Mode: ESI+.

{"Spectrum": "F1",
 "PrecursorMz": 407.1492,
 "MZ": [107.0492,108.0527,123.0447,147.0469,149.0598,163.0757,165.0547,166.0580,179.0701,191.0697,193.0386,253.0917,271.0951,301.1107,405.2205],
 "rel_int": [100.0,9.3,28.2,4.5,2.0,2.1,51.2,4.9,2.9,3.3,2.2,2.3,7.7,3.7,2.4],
 "label": ["C7H7O+","","","","","","C9H9O3+","","","","","","","",""]}
ID: Ion C24H23O6+, likely [M+H]+ of C24H22O6; structure open. Retention 5.1 min.

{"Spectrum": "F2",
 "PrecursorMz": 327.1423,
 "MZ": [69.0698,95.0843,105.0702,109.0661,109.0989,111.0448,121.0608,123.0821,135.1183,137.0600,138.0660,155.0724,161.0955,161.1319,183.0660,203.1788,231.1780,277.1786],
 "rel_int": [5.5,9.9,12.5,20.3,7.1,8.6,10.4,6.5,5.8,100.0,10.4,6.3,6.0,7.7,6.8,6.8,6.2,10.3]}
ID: Small ions: 161.1319 C12H17+, 111.0448 C6H7O2+, 105.0702 C8H9+, 69.0698 C5H9+. Retention 6.0 min.

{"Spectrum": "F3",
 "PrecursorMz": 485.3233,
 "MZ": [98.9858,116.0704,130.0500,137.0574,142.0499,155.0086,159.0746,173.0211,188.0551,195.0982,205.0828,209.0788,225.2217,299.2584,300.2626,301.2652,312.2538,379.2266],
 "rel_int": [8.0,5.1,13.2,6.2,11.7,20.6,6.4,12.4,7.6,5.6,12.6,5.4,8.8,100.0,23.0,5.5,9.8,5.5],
 "label": ["","C5H10NO2+","C5H8NO3+","","C6H8NO3+","C5H3N2O4+","","","C7H10NO5+","C6H15N2O5+","C7H13N2O5+","","C15H29O+","C18H35O3+ (C7H10N2O4 lost)","","","C18H34NO3+ (C7H11NO4 lost)",""]}
ID: Ion C25H45N2O7+, likely [M+H]+ of C25H44N2O7; structure open. Class: Carboxylic acids and derivatives. A better scan would help confirm this. Retention 5.9 min.

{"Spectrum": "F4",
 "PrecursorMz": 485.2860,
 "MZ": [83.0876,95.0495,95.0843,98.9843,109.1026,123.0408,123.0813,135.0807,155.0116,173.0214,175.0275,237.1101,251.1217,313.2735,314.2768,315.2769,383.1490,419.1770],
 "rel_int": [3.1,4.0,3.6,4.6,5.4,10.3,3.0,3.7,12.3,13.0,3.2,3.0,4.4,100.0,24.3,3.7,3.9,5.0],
 "label": ["","","","H4O4P+","","","","","","C3H10O6P+","","","","C19H37O3+ (C3H9O6P lost)","","","",""]}
ID: A weak lead: LPG 16:0, C22H45O9P, [M+H]+. A better scan would help confirm this. Retention 6.6 min.

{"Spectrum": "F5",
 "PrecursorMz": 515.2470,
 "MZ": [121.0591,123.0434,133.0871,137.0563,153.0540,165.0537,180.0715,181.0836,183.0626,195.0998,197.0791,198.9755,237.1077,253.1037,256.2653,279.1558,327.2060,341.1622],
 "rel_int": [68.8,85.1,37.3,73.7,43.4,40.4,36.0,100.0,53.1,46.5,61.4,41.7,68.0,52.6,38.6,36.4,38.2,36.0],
 "label": ["","","","","C8H9O3+","","","C6H9N6O+","","C7H11N6O+","C6H9N6O2+","","C8H17N2O6+","","","","",""]}
ID: Ion formula probably C21H35N6O9+. This spectrum alone may not be enough to confirm it. Retention 7.0 min.

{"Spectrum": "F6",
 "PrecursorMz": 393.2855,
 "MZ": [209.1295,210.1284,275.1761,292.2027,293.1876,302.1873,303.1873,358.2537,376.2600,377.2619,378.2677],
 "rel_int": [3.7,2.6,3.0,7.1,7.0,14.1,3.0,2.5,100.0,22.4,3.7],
 "label": ["","","","C16H26N3O2+ (C5H11NO lost)","C16H25N2O3+ (C5H12N2 lost)","C19H26O3+•","","","C21H34N3O3+ (NH3 lost)","",""]}
ID: [M+NH4]+ of C21H33N3O3; best candidate, uncertain: CC(C)(C)C(=O)Nc1cc(NC(=O)C(C)(C)C)cc(NC(=O)C(C)(C)C)c1. Class: Benzene and substituted derivatives. Retention 5.4 min.
Chance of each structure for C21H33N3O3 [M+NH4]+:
CC(C)(C)C(=O)Nc1cc(NC(=O)C(C)(C)C)cc(NC(=O)C(C)(C)C)c1: 67%
N-[3,5-bis(2-methylbutanoylamino)phenyl]-2-methylbutanamide, CCC(C)C(=O)Nc1cc(NC(=O)C(C)CC)cc(NC(=O)C(C)CC)c1: 5%
other: 28%

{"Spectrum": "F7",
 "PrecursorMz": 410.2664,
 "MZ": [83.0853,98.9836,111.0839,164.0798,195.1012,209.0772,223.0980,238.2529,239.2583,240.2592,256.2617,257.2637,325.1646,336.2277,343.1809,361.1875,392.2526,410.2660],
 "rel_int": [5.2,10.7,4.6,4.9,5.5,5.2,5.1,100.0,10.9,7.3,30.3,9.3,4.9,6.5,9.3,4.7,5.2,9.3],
 "label": ["C6H11+","H4O4P+","","","C11H15O3+","","","C16H32N+ (C3H9O6P lost)","","","","","","","","","","C19H41NO6P+ (precursor)"]}
ID: Ion C19H41NO6P+, likely [M+H]+ of C19H40NO6P; structure open. A better scan would help confirm this. Retention 5.8 min.

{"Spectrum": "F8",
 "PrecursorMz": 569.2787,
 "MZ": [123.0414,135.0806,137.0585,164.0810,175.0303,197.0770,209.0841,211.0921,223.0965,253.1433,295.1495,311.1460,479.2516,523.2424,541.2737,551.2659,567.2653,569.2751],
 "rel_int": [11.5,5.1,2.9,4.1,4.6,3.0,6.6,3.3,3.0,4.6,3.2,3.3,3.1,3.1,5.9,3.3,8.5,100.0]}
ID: Ion formula probably C33H37N4O5+. A better scan would help confirm this. Retention 6.9 min.

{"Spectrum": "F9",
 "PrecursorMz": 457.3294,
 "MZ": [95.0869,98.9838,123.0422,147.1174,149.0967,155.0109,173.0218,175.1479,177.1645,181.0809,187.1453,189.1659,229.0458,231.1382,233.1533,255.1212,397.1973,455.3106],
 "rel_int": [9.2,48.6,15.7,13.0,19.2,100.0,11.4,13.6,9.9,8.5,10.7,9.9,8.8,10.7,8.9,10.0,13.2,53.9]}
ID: Ion formula probably C29H45O4+. A better scan would help confirm this. Some main peaks are unassigned, so the spectrum may be mixed. Retention 6.4 min.

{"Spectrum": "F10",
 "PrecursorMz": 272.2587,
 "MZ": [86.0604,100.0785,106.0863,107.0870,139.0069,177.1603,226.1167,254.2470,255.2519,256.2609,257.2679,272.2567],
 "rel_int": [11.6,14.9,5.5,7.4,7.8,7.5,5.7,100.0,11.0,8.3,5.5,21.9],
 "label": ["C4H8NO+ (C12H26O lost)","","C4H12NO2+ (C12H22 lost)","","","","","C16H32NO+ (H2O lost)","","","","C16H34NO2+ (precursor)"]}
ID: Ion formula probably C16H34NO2+. This ion alone may not settle the call. Retention 5.3 min.

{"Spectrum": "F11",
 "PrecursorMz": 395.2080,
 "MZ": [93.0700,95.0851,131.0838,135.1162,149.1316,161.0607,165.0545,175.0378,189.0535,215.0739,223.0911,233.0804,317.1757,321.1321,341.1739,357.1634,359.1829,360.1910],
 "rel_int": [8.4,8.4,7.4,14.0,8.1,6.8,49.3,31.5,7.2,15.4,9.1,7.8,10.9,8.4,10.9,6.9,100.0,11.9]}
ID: Small ions: 135.1162 C10H15+, 95.0851 C7H11+, 93.0700 C7H9+. Retention 4.8 min.

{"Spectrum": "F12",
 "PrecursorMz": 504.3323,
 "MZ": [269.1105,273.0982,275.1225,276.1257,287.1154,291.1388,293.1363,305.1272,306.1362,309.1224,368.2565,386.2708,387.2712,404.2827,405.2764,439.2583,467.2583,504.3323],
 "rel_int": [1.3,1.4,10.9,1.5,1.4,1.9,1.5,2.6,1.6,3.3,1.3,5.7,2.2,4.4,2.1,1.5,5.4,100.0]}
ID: Ion formula probably C29H46NO6+. A better scan would help confirm this. Retention 4.7 min.

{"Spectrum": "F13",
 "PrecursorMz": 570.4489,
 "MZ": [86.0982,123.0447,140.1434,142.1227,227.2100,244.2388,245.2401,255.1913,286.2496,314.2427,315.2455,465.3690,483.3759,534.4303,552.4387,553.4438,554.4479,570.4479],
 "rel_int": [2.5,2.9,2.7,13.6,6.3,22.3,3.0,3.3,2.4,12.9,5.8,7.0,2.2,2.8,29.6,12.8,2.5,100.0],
 "label": ["","","C9H18N+","C8H16NO+","","C13H30N3O+","","","C15H32N3O2+","C16H32N3O3+","","C27H49N2O4+ (C4H11NO2 lost)","","","C31H58N3O5+ (H2O lost)","","","C31H60N3O6+ (precursor)"]}
ID: Ion formula probably C31H60N3O6+. Retention 4.7 min.

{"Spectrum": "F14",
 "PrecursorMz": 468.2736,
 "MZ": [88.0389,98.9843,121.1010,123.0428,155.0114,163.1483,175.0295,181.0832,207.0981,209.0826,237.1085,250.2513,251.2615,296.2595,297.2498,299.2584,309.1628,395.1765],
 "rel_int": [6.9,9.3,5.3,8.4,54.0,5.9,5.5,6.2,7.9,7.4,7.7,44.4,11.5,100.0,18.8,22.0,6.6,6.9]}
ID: Small ions: 163.1483 C12H19+, 121.1010 C9H13+, 88.0389 C3H6NO2+. Retention 6.0 min.

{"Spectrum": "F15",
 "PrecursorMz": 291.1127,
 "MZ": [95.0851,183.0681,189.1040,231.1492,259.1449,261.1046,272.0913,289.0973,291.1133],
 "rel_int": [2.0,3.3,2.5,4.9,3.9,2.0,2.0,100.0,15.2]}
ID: Ion formula probably C18H15N2O2+. A better scan would help confirm this. Retention 4.6 min.

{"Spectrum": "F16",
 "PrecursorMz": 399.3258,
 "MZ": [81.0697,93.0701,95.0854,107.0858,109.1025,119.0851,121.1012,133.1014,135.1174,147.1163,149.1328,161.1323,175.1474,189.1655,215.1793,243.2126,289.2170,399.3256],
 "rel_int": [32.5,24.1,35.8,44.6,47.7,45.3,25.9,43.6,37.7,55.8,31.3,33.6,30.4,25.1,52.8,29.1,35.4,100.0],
 "label": ["C6H9+","C7H9+","C7H11+","C8H11+","","C9H11+","C9H13+","C10H13+","C10H15+","C11H15+","C11H17+","C12H17+","C13H19+","","C16H23+ (C11H20O2 lost)","","C19H29O2+ (C8H14 lost)","C27H43O2+ (precursor)"]}
ID: Ion C27H43O2+, likely [M+H-2H2O]+ of C27H46O4; structure open. Class: Steroids and steroid derivatives. Retention 6.8 min.
Chance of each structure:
3beta,7beta-Dihydroxy-5beta-cholestan-26-oic acid, CC(CCCC(C)C1CCC2C3C(O)CC4CC(O)CCC4(C)C3CCC12C)C(=O)O as [M+H-2H2O]+: 21%
3-hydroxy-5-cholestenoic acid, CC(CCCC(C)C1CCC2C3CC=C4CC(O)CCC4(C)C3CCC12C)C(=O)O as [M+H-H2O]+: 20%
other: 59%

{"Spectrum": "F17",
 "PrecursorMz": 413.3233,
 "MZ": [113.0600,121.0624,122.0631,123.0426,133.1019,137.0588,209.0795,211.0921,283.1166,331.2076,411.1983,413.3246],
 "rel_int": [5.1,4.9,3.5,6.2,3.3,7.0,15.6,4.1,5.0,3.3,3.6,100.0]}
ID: Small ions: 133.1019 C10H13+, 113.0600 C6H9O2+. Retention 7.8 min.

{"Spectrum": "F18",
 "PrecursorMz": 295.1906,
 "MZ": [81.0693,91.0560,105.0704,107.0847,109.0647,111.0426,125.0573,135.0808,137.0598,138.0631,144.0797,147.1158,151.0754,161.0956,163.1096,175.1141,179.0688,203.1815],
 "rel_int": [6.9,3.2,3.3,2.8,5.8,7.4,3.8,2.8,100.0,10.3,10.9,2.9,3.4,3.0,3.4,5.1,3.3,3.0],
 "label": ["C6H9+","","","","C7H9O+ (C10H18O3 lost)","","","","C8H9O2+ (C9H18O2 lost)","","","","","","","","",""]}
ID: Ion C17H27O4+, likely [M+H]+ of C17H26O4; structure open. A better scan would help confirm this. Retention 5.2 min.

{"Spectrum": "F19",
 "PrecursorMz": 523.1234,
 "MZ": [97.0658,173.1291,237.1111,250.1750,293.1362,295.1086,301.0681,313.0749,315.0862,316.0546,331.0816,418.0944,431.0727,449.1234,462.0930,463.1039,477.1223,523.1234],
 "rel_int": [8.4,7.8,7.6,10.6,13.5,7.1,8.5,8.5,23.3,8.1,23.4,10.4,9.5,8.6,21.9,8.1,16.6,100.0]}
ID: Composition C27H23O11+; not identified further. A better scan would help confirm this. Retention 4.9 min.

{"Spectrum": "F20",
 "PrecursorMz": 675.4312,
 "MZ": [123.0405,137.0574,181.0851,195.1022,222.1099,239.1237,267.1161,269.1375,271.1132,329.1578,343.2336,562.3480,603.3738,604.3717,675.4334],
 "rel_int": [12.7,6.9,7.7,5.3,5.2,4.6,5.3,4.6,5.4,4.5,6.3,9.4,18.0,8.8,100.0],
 "label": ["","C6H10NaO2+","","C11H15O3+","C10H17NNaO3+","C8H19N2O6+","C21H15+","","","","C16H31N4O4+","","","","C34H60N4NaO8+ (precursor)"]}
ID: Ion C34H60N4NaO8+, likely [M+Na]+ of C34H60N4O8; structure open. A better scan would help confirm this. Retention 7.6 min.
Chance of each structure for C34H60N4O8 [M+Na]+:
CC(C)CC1NC(=O)C(C(C)C)NC(=O)C(C(C)C)OC(=O)C(CC(C)C)N(C)C(=O)C(C(C)C)NC(=O)C(CC(C)C)OC1=O: 5%
Sporidesmolide II, CCC(C)C1N=C(O)C(C(C)C)OC(=O)C(CC(C)C)N(C)C(=O)C(C(C)C)N=C(O)C(C(C)C)OC(=O)C(CC(C)C)N=C1O: 4%
CC(C)CC1C(=O)OC(C(C)C)C(=O)NC(C(C)C)C(=O)N(C)C(CC(C)C)C(=O)OC(C(C)C)C(=O)NC(C(C)C)C(=O)N1C (in silico): 3%
other: 88%

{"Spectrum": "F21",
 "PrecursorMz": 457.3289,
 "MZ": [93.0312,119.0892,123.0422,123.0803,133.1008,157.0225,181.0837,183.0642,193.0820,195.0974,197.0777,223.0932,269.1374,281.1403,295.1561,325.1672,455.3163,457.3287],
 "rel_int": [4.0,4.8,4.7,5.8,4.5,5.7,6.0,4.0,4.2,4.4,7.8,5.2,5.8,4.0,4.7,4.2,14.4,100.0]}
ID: Ion formula probably C27H46NaO4+. A better scan would help confirm this. Retention 6.8 min.

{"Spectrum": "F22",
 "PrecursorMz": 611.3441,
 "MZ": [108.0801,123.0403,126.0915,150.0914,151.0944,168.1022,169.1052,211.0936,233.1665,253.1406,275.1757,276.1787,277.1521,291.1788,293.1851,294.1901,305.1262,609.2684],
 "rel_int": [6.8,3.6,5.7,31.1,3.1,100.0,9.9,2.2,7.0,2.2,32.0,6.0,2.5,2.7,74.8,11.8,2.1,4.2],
 "label": ["C7H10N+","","C7H12NO+","C9H12NO+","","C9H14NO2+","","","","","C16H23N2O2+","","","","C16H25N2O3+","","",""]}
ID: Ion C33H47N4O7+, likely [M+H]+ of C33H46N4O7; structure open. Class: Tetrapyrroles and derivatives. Retention 4.7 min.

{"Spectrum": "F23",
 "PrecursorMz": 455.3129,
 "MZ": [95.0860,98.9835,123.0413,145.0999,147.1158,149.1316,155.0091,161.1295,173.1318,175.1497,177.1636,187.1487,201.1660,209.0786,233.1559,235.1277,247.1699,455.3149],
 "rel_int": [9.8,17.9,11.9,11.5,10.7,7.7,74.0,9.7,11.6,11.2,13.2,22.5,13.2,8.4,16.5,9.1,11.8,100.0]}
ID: Ion formula probably C27H44NaO4+. A better scan would help confirm this. Retention 6.5 min.

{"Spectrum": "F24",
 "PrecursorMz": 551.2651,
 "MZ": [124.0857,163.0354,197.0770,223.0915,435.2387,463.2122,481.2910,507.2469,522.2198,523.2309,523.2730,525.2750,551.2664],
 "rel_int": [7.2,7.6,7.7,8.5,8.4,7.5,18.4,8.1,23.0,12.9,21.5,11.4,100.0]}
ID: Ion formula probably C33H35N4O4+. A better scan would help confirm this. Retention 6.9 min.

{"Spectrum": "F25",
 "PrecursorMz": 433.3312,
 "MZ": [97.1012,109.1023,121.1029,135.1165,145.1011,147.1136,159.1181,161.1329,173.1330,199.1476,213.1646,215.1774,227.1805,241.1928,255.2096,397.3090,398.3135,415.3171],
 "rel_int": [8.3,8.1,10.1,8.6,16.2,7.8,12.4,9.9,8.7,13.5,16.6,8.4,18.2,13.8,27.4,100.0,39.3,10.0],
 "label": ["C7H13+","","","C10H15+","C11H13+","","","C12H17+","C13H17+","C15H19+","C16H21+","","C17H23+","","C19H27+ (C8H18O4 lost)","C27H41O2+ (2 H2O lost)","",""]}
ID: [M+H-H2O]+ of C27H46O5; probably trihydroxycholestanoic acid, CC(CCCC(C)C1CCC2C3C(O)CC4CC(O)CCC4(C)C3CC(O)C12C)C(=O)O or a near isomer. Class: Steroids and steroid derivatives. Retention 6.4 min.
Chance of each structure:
trihydroxycholestanoic acid, CC(CCCC(C)C1CCC2C3C(O)CC4CC(O)CCC4(C)C3CC(O)C12C)C(=O)O as [M+H-H2O]+: 13%
3beta,7alpha-Dihydroxy-5-cholestenoate, CC(CCCC(C)C1CCC2C3C(O)C=C4CC(O)CCC4(C)C3CCC12C)C(=O)O as [M+H]+: 4%
3beta,4beta-dihydroxycholest-5-en-26-oate, CC(CCCC(C)C1CCC2C3CC=C4C(O)C(O)CCC4(C)C3CCC12C)C(=O)O as [M+H]+: 4%
other: 79%

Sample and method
Source: Ceratotherium simum simum
Instrument: maXis
Study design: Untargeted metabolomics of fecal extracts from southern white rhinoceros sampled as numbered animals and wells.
Material: feces
Extract: methanol
Method: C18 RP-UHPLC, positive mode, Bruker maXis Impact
Dataset: SD Zoo - TheWilds - Maxis
